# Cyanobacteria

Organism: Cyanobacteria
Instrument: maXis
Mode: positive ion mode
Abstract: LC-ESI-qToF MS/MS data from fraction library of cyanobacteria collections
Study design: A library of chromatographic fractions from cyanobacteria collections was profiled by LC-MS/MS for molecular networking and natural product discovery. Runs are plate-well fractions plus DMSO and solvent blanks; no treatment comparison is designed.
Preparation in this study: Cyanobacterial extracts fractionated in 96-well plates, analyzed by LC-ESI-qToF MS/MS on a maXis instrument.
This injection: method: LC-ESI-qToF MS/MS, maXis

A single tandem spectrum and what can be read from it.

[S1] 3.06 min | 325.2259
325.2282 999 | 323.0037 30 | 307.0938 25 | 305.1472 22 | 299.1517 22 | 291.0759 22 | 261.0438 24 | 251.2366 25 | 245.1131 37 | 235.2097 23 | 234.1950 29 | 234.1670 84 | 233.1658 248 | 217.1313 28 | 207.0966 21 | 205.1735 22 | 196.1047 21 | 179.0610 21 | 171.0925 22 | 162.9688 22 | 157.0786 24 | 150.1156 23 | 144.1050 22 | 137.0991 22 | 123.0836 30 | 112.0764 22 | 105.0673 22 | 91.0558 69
[M]+ of C21H29N2O; best candidate, uncertain: Denatonium, CC[N+](CC)(CC(=O)Nc1c(C)cccc1C)Cc1ccccc1.
Possible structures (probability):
Denatonium, CC[N+](CC)(CC(=O)Nc1c(C)cccc1C)Cc1ccccc1 as [M]+, p=61%
2-[1-benzyl-4-(2-phenylethyl)piperazin-2-yl]ethanol, OCCC1CN(CCc2ccccc2)CCN1Cc1ccccc1 as [M+H]+, p=3%
something else, p=36%
Peak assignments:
91.0558: C7H7+
112.0764: C6H10NO+
171.0925: C11H11N2+
217.1313: C13H17N2O+
233.1658: C14H21N2O+ loss of C7H8
325.2282: C21H29N2O+ precursor
